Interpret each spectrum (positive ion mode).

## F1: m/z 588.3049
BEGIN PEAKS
166.0878 Th / 0.30
169.1335 Th / 0.79 = C9H17N2O+
197.1288 Th / 0.83 = C10H17N2O2+
209.0930 Th / 0.24 = C10H13N2O3+
263.1390 Th / 1.00 = C14H19N2O3+
264.1400 Th / 0.14
326.1702 Th / 0.82 = C15H24N3O5+
327.1746 Th / 0.13
392.1774 Th / 0.13 = C14H26N5O8+
588.3039 Th / 0.31 = C29H42N5O8+ (precursor)
END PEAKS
Likely CC(C)C(NC(=O)C1CCCN1)C(=O)NC(CCC(=O)O)C(=O)N1CCCC1C(=O)NC(Cc1ccccc1)C(=O)O or a close isomer (C29H41N5O8, [M+H]+). Class: Polypeptides. Confidence 0.80. Eluted at 3.8 min.
Ranked candidates for C29H41N5O8 [M+H]+: CC(C)C(NC(=O)C1CCCN1)C(=O)NC(CCC(=O)O)C(=O)N1CCCC1C(=O)NC(Cc1ccccc1)C(=O)O (80%); not listed (20%)

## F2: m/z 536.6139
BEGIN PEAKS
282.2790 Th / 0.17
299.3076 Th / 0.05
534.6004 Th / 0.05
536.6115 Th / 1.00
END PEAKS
Best ion formula, uncertain: C37H78N+. Eluted at 12.3 min.

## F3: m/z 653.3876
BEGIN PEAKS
169.1337 Th / 0.15 = C9H17N2O+
185.1655 Th / 0.11 = C10H21N2O+
197.1310 Th / 0.13
213.1624 Th / 0.13
245.1133 Th / 1.00 = C10H17N2O5+
246.1153 Th / 0.11
310.2120 Th / 0.13 = C16H28N3O3+
381.2965 Th / 0.04
409.2806 Th / 0.07
441.2371 Th / 0.16 = C20H33N4O7+
END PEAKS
Tentatively CC(C)CC(NC(=O)C(N)C(C)C)C(=O)N1CCCC1C(=O)NC(C(=O)N1CCCC1C(=O)NC(CCC(=O)O)C(=O)O)C(C)C or a related isomer (C31H52N6O9, [M+H]+). Confidence 0.56. Eluted at 3.7 min.
Ranked candidates for C31H52N6O9 [M+H]+: CC(C)CC(NC(=O)C(N)C(C)C)C(=O)N1CCCC1C(=O)NC(C(=O)N1CCCC1C(=O)NC(CCC(=O)O)C(=O)O)C(C)C (56%); not listed (44%)

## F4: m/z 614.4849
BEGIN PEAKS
133.0867 Th / 1.00 = C6H13O3+
221.1375 Th / 0.15 = C10H21O5+
415.2460 Th / 0.35
416.2621 Th / 0.17
END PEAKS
Tentatively CCCCCCCCCCCCCOCCOCCOCCOCCOCCOCCOCCOCCOCCO or a related isomer (C31H64O10, [M+NH4]+). Confidence 0.51. Eluted at 8.1 min.
Ranked candidates for C31H64O10 [M+NH4]+: CCCCCCCCCCCCCOCCOCCOCCOCCOCCOCCOCCOCCOCCO (27%); not listed (73%)

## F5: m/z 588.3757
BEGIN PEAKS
120.0813 Th / 0.16 = C8H10N+
183.1507 Th / 0.32
211.1437 Th / 0.44 = C11H19N2O2+
217.1324 Th / 0.53
245.1287 Th / 1.00 = C14H17N2O2+
358.2140 Th / 0.56 = C20H28N3O3+
441.3065 Th / 0.25 = C22H41N4O5+
443.3008 Th / 0.18 = C25H39N4O3+
471.2949 Th / 0.27 = C26H39N4O4+
588.3770 Th / 0.36 = C31H50N5O6+ (precursor)
END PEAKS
Tentatively CCC(C)C(NC(=O)C1CCCN1C(=O)C(N)Cc1ccccc1)C(=O)NC(CC(C)C)C(=O)NC(C(=O)O)C(C)C or a related isomer (C31H49N5O6, [M+H]+). Class: Polypeptides. Confidence 0.52. Eluted at 4.6 min.
Ranked candidates for C31H49N5O6 [M+H]+: CCC(C)C(NC(=O)C(NC(=O)C1CCCN1C(=O)C(N)Cc1ccccc1)C(C)CC)C(=O)NC(C(=O)O)C(C)C (15%); CCC(C)C(NC(=O)C1CCCN1C(=O)C(N)Cc1ccccc1)C(=O)NC(CC(C)C)C(=O)NC(C(=O)O)C(C)C (4%); not listed (81%)

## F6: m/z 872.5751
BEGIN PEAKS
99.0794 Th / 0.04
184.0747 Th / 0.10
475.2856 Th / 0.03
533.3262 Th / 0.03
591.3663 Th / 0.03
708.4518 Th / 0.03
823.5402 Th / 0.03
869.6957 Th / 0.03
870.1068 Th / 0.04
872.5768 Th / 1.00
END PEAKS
Formula: undetermined. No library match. Eluted at 10.9 min.

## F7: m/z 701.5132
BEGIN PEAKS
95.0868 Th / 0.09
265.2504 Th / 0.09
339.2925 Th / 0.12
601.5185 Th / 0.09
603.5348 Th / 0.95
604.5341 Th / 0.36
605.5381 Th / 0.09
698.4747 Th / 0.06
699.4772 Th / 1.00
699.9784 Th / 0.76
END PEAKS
The ion is C39H74O8P+. Some main peaks are unassigned, so the spectrum may be mixed. Eluted at 9.5 min.

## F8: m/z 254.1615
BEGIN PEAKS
98.0587 Th / 0.09
110.0718 Th / 0.03
125.0704 Th / 0.21 = C6H9N2O+
154.0756 Th / 0.04
167.1182 Th / 0.38 = C9H15N2O+ (C2H5N3O lost)
168.1156 Th / 0.05
194.1301 Th / 0.06 = C10H16N3O+ (CH4N2O lost)
195.1142 Th / 1.00 = C10H15N2O2+ (CH5N3 lost)
196.1168 Th / 0.10
254.1631 Th / 0.05 = C11H20N5O2+ (precursor)
END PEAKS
Tentatively Verpacamide A, NC(N)=NCCCC1NC(=O)C2CCCN2C1=O or a related isomer (C11H19N5O2, [M+H]+). Class: Carboxylic acids and derivatives. Confidence 0.68. Eluted at 0.4 min.
Ranked candidates for C11H19N5O2 [M+H]+: Verpacamide A, NC(N)=NCCCC1NC(=O)C2CCCN2C1=O (68%); not listed (32%)

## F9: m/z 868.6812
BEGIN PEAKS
184.0736 Th / 1.00 = C5H15NO4P+
185.0750 Th / 0.07
265.2560 Th / 0.05
605.5507 Th / 0.56 = C39H73O4+
606.5539 Th / 0.24
607.5606 Th / 0.07
751.5176 Th / 0.05
810.6027 Th / 0.13 = C46H85NO8P+ (C4H10 lost)
811.5988 Th / 0.07
868.6854 Th / 0.17 = C50H95NO8P+ (precursor)
END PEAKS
Likely the lipid PC 42:3 (C50H94NO8P, [M+H]+). Confidence 0.73. Eluted at 8.6 min.

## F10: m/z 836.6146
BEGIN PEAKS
146.9816 Th / 0.48 = C2H5NaO4P+
184.0735 Th / 0.24
577.5218 Th / 0.14 = C37H69O4+
631.5672 Th / 0.22
632.5662 Th / 0.13
653.5493 Th / 0.36
654.5542 Th / 0.17
777.5429 Th / 0.54 = C43H79NaO8P+ (C3H9N lost)
778.5437 Th / 0.27
836.6143 Th / 1.00 = C46H88NNaO8P+ (precursor)
END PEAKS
Best ion formula, uncertain: C46H88NNaO8P+. Class: Glycerophospholipids. Confidence 0.65. Eluted at 10.0 min.

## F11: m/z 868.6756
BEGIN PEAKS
184.0741 Th / 1.00 = C5H15NO4P+
185.0772 Th / 0.07
605.5485 Th / 0.26 = C39H73O4+
606.5525 Th / 0.12
607.5588 Th / 0.04
810.6055 Th / 0.04 = C46H85NO8P+ (C4H10 lost)
868.6790 Th / 0.14 = C50H95NO8P+ (precursor)
END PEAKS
Likely the lipid PC 42:3 (C50H94NO8P, [M+H]+). Confidence 0.74. Eluted at 9.2 min.

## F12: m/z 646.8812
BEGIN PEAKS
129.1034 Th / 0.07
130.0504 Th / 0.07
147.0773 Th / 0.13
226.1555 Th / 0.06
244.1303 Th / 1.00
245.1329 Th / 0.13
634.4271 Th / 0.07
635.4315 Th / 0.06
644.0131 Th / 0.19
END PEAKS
Low-mass fragments fit 130.0504 C5H8NO3+, 129.1034 C6H13N2O+. Formula: undetermined. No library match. Eluted at 3.8 min.

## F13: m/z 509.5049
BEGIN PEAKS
253.2621 Th / 0.13
254.2482 Th / 0.95 = C16H32NO+
255.2512 Th / 0.19
271.2748 Th / 0.19 = C16H35N2O+
281.2956 Th / 0.13 = C18H37N2+
282.2793 Th / 1.00 = C18H36NO+
283.2865 Th / 0.12
299.3081 Th / 0.20
310.3080 Th / 0.07
507.3329 Th / 0.05
END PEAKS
Tentatively N-[2-(tetradecanoylamino)ethyl]hexadecanamide, CCCCCCCCCCCCCCCC(=O)NCCNC(=O)CCCCCCCCCCCCC or a related isomer (C32H64N2O2, [M+H]+). Class: Fatty Acyls. Confidence 0.50. Eluted at 11.2 min.
Ranked candidates for C32H64N2O2 [M+H]+: N-[2-(tetradecanoylamino)ethyl]hexadecanamide, CCCCCCCCCCCCCCCC(=O)NCCNC(=O)CCCCCCCCCCCCC (50%); not listed (50%)

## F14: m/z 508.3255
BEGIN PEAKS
264.2698 Th / 0.49 = C18H34N+
265.2664 Th / 0.10
306.2801 Th / 0.13 = C20H36NO+
324.2893 Th / 0.06
366.2994 Th / 0.08
388.2823 Th / 0.18 = C22H39NNaO3+
426.3219 Th / 0.10
448.3047 Th / 1.00 = C24H43NNaO5+ (C2H4O2 lost)
449.3087 Th / 0.30
508.3260 Th / 0.79 = C26H47NNaO7+ (precursor)
END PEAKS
Tentatively [(2S,3S,4R)-2-acetamido-3,4-diacetyloxyoctadecyl] acetate, CCCCCCCCCCCCCCC(OC(C)=O)C(OC(C)=O)C(COC(C)=O)NC(C)=O or a related isomer (C26H47NO7, [M+Na]+). Class: Carboxylic acids and derivatives. Confidence 0.50. Eluted at 8.9 min.
Ranked candidates for C26H47NO7 [M+Na]+: [(2S,3S,4R)-2-acetamido-3,4-diacetyloxyoctadecyl] acetate, CCCCCCCCCCCCCCC(OC(C)=O)C(OC(C)=O)C(COC(C)=O)NC(C)=O (33%); CC(=O)NC(COC(C)=O)C(OC(C)=O)C(CCCCCCCCCCCC(C)C)OC(C)=O (in silico) (7%); [(2R,3R,6S)-2-acetamido-3,6-diacetyloxyoctadecyl] acetate, CCCCCCCCCCCCC(CCC(OC(C)=O)C(COC(C)=O)NC(C)=O)OC(C)=O (5%); not listed (55%)

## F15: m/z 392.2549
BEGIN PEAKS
86.0978 Th / 0.15
103.0550 Th / 0.06 = C8H7+
120.0809 Th / 1.00 = C8H10N+
121.0835 Th / 0.12
233.1638 Th / 0.22
245.1868 Th / 0.07 = C12H25N2O3+
END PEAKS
Tentatively Phe-Leu-Ile, CCC(C)C(NC(=O)C(CC(C)C)NC(=O)C(N)Cc1ccccc1)C(=O)O or a related isomer (C21H33N3O4, [M+H]+). Class: Polypeptides. Confidence 0.53. Eluted at 4.3 min.

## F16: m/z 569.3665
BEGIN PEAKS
155.1173 Th / 0.06 = C8H15N2O+
183.1140 Th / 0.07 = C9H15N2O2+
200.1392 Th / 1.00 = C9H18N3O2+
201.1416 Th / 0.10
228.1344 Th / 0.65 = C10H18N3O3+
229.1546 Th / 0.85 = C11H21N2O3+
230.1578 Th / 0.13
341.2173 Th / 0.17 = C16H29N4O4+
342.2385 Th / 0.10 = C17H32N3O4+
473.2775 Th / 0.15 = C25H37N4O5+ (C2H12N2O2 lost)
END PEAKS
Likely formula C27H48N6O7 ([M+H]+, ion C27H49N6O7+). Class: Polypeptides. Confidence 0.87. Eluted at 4.4 min.

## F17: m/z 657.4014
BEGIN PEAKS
171.1492 Th / 0.05 = C9H19N2O+
199.1456 Th / 0.15 = C10H19N2O2+
263.1396 Th / 0.37 = C14H19N2O3+
264.1427 Th / 0.06
298.2124 Th / 0.04 = C15H28N3O3+
360.1929 Th / 1.00 = C19H26N3O4+
361.1968 Th / 0.26
459.2637 Th / 0.04
END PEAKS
Likely CC(C)C(N)C(=O)NC(C(=O)NC(C(=O)N1CCCC1C(=O)N1CCCC1C(=O)NC(Cc1ccccc1)C(=O)O)C(C)C)C(C)C or a close isomer (C34H52N6O7, [M+H]+). Class: Polypeptides. Confidence 0.72. Eluted at 4.3 min.
Ranked candidates for C34H52N6O7 [M+H]+: CC(C)C(N)C(=O)NC(C(=O)NC(C(=O)N1CCCC1C(=O)N1CCCC1C(=O)NC(Cc1ccccc1)C(=O)O)C(C)C)C(C)C (72%); not listed (28%)

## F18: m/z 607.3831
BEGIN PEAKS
169.1342 Th / 0.25 = C9H17N2O+
197.1281 Th / 0.77 = C10H17N2O2+
198.1333 Th / 0.09
213.1232 Th / 0.96 = C10H17N2O3+
214.1264 Th / 0.17
296.1975 Th / 1.00 = C15H26N3O3+
297.2008 Th / 0.19
367.2692 Th / 0.12
395.2656 Th / 0.42 = C20H35N4O4+
396.2695 Th / 0.09
END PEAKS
Tentatively CC(C)C(NC(=O)C1CCCN1)C(=O)NC(C(=O)NC(C(=O)N1CCCC1C(=O)N1CCCC1C(=O)O)C(C)C)C(C)C or a related isomer (C30H50N6O7, [M+H]+). Class: Polypeptides. Confidence 0.65. Eluted at 3.6 min.
Ranked candidates for C30H50N6O7 [M+H]+: CC(C)C(NC(=O)C1CCCN1)C(=O)NC(C(=O)NC(C(=O)N1CCCC1C(=O)N1CCCC1C(=O)O)C(C)C)C(C)C (65%); CC(C)C(N)C(=O)N1CCCC1C(=O)NC(C(=O)NC(C(=O)N1CCCC1C(=O)N1CCCC1C(=O)O)C(C)C)C(C)C (in silico) (4%); not listed (31%)

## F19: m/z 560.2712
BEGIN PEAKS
70.0663 Th / 0.08
120.0804 Th / 0.19 = C8H10N+
141.1028 Th / 0.42 = C7H13N2O+
169.0970 Th / 0.46 = C8H13N2O2+
217.1325 Th / 0.08
245.1135 Th / 1.00 = C10H17N2O5+
246.1139 Th / 0.14
316.1635 Th / 0.09
392.1840 Th / 0.14
560.2704 Th / 0.19 = C27H38N5O8+ (precursor)
END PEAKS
Likely CC(N)C(=O)N1CCCC1C(=O)NC(Cc1ccccc1)C(=O)N1CCCC1C(=O)NC(CCC(=O)O)C(=O)O or a close isomer (C27H37N5O8, [M+H]+). Class: Polypeptides. Confidence 0.78. Eluted at 3.5 min.
Ranked candidates for C27H37N5O8 [M+H]+: CC(N)C(=O)N1CCCC1C(=O)NC(Cc1ccccc1)C(=O)N1CCCC1C(=O)NC(CCC(=O)O)C(=O)O (78%); not listed (22%)

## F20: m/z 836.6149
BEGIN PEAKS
146.9822 Th / 0.54 = C2H5NaO4P+
184.0745 Th / 0.24
577.5164 Th / 0.16 = C35H70NaO4+
631.5651 Th / 0.18
632.5686 Th / 0.11
653.5488 Th / 0.34
654.5518 Th / 0.18
777.5421 Th / 0.61 = C43H79NaO8P+ (C3H9N lost)
778.5450 Th / 0.25
836.6154 Th / 1.00 = C46H88NNaO8P+ (precursor)
END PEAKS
Best ion formula, uncertain: C46H88NNaO8P+. Class: Glycerophospholipids. Confidence 0.65. Eluted at 9.5 min.

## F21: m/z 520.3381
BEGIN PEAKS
104.1080 Th / 0.22 = C5H14NO+
124.9997 Th / 0.04 = C2H6O4P+
184.0737 Th / 1.00 = C5H15NO4P+
502.3311 Th / 0.06 = C26H49NO6P+ (H2O lost)
520.3395 Th / 0.20 = C26H51NO7P+ (precursor)
END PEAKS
Likely formula C26H50NO7P ([M+H]+, ion C26H51NO7P+). Class: Glycerophospholipids. Confidence 0.98. Eluted at 6.8 min.

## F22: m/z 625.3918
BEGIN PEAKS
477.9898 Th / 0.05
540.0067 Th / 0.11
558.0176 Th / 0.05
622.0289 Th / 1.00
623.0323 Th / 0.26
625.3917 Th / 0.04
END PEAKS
The ion is C32H58NaO10+. Another ion of the same compound would help confirm this. Some main peaks are unassigned, so the spectrum may be mixed. Eluted at 7.2 min.

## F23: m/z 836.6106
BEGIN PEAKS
146.9813 Th / 0.71 = C2H5NaO4P+
184.0731 Th / 0.33
575.5126 Th / 0.11
577.5215 Th / 0.29 = C37H69O4+
631.5659 Th / 0.30
653.5474 Th / 0.37
654.5531 Th / 0.23
777.5419 Th / 0.59 = C43H79NaO8P+ (C3H9N lost)
778.5430 Th / 0.28
836.6144 Th / 1.00 = C46H88NNaO8P+ (precursor)
END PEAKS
Best ion formula, uncertain: C46H88NNaO8P+. Class: Glycerophospholipids. Confidence 0.65. Eluted at 9.0 min.

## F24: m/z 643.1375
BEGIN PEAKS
136.0751 Th / 0.07 = C8H10NO+
213.1606 Th / 0.08
263.1366 Th / 0.19
264.1431 Th / 0.22
265.1447 Th / 0.08
333.0632 Th / 1.00
334.0669 Th / 0.17
335.0542 Th / 0.06
428.2109 Th / 0.08
602.0228 Th / 0.09
END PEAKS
Likely Sulfadimethoxine, COc1cc(NS(=O)(=O)c2ccc(N)cc2)nc(OC)n1 (C12H14N4O4S, [2M+Na]+). Class: Benzene and substituted derivatives. Another ion of the same compound would help confirm this. Confidence 0.73. Eluted at 4.4 min.

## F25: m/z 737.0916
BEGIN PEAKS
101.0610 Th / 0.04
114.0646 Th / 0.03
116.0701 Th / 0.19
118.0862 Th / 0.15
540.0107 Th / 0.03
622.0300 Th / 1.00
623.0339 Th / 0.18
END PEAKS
Low-mass fragments fit 118.0862 C5H12NO2+, 116.0701 C5H10NO2+. Formula: undetermined. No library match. Eluted at 0.3 min.

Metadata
Instrument: maXis
Study design: Untargeted metabolomics of a wide range of commercial cheeses from the Global FoodOmics project, extracted with ethanol. The design compares cheese types and styles, with blanks and standards as controls.
Run type: blank
Method: C18 RP-UHPLC, positive, maXis Impact
Data set: GFOP - Food - Plate7 cheese
